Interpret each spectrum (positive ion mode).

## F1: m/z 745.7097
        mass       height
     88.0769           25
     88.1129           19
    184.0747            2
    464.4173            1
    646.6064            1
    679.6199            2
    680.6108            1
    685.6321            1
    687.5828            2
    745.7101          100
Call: Low-mass fragments fit 88.1129 C5H14N+, 88.0769 C4H10NO+. Observed at 554 s.

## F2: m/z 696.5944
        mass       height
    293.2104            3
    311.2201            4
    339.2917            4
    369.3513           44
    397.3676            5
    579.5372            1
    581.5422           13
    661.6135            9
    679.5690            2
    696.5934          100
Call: Best ion formula, uncertain: C45H78NO4+. Likely class: Steroids and steroid derivatives. (p = 0.83). Observed at 553 s.
Peak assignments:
  696.5934 = precursor
  679.5690 = C45H75O4+ loss of NH3
  397.3676 = C25H49O3+
  369.3513 = C27H45+
  339.2917 = C21H39O3+
  293.2104 = C18H29O3+

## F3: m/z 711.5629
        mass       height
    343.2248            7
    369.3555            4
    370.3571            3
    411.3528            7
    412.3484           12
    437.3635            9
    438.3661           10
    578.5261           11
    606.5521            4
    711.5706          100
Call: Composition C47H76NaO3+; not identified further. This ion alone may not settle the call. Observed at 551 s.

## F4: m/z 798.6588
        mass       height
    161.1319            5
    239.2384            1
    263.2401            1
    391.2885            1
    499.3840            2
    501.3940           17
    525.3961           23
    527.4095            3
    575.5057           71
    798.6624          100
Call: Best ion formula, uncertain: C50H88NO6+. Observed at 558 s.
Peak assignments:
  798.6624 = precursor
  575.5057 = C37H67O4+
  527.4095 = C34H55O4+
  525.3961 = C34H53O4+
  501.3940 = C32H53O4+
  161.1319 = C12H17+

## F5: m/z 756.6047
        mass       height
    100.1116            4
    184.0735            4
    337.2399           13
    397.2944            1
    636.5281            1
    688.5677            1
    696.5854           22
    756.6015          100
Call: Losses from the precursor: C2H4O2 to 696.5854. Low-mass fragments fit 100.1116 C6H14N+. Observed at 554 s.

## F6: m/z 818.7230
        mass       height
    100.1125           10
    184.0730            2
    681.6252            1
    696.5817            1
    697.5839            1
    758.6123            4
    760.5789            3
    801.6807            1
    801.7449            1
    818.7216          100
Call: Best ion formula, uncertain: C51H96NO6+. A better scan would help confirm this. (p = 0.70). Observed at 555 s.
Peak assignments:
  818.7216 = precursor
  184.0730 = C9H12O4+•

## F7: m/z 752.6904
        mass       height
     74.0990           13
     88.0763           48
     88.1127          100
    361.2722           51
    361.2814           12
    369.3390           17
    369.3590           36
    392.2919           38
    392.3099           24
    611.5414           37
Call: Low-mass fragments fit 88.1127 C5H14N+, 88.0763 C4H10NO+. Observed at 552 s.

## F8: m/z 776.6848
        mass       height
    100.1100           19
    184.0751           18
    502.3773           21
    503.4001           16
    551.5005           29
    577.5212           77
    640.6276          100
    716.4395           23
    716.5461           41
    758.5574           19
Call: Unassigned. Observed at 552 s.

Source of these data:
Run type: pooled QC
Method: reversed-phase LC-MS, positive mode, QTOF
Study: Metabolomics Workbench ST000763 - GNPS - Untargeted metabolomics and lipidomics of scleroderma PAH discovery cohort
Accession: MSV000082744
